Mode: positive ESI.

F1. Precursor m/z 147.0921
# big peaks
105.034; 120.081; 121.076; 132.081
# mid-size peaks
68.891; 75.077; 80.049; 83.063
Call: Ion formula probably C9H11N2+. This scan alone may not settle the call. Some main peaks are unassigned, so the spectrum may be mixed. Retention 0.8 min.

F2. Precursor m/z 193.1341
# big peaks
70.066 [C4H8N+ loss of C7H9NO]; 109.076 [C6H9N2+ loss of C5H8O]; 125.071 [C6H9N2O+ loss of C5H8]; 149.108 [C9H13N2+ loss of C2H4O]; 151.087 [C8H11N2O+ loss of C3H6]; 177.102 [C10H13N2O+ loss of CH4]; 178.123; 179.082
# mid-size peaks
136.076 [C8H10NO+ loss of C3H7N]; 178.087
Call: Ion formula probably C11H17N2O+. Confidence 0.88. Retention 0.8 min.

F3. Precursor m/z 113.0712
# big peaks
113.071 [C5H9N2O+ precursor]
# mid-size peaks
70.066 [C4H8N+ loss of HNCO]; 84.045 [C4H6NO+ loss of CH3N]
# small peaks
56.050 [C3H6N+ loss of C2H3NO]; 67.055; 68.050 [C4H6N+ loss of CH3NO]; 69.070; 84.081; 94.065; 105.041
Call: Likely formula C5H8N2O ([M+H]+, ion C5H9N2O+). Confidence 0.89. Retention 0.7 min.
Possible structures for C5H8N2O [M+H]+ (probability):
- 4-methyl-5,6-dihydro-1H-pyrimidin-2-one, CC1=NC(=O)NCC1, p=23%
- none of these, p=77%

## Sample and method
Source: Homo sapiens
MS platform: Q Exactive
Study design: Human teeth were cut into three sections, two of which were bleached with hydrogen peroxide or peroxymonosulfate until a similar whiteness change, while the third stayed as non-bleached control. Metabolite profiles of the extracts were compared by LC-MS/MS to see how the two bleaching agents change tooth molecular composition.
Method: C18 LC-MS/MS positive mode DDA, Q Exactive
Treatment: hydrogen peroxide bleaching
Material: tooth crown (enamel and dentin)
Data set: phase 3 300 human teeth samples
Tags: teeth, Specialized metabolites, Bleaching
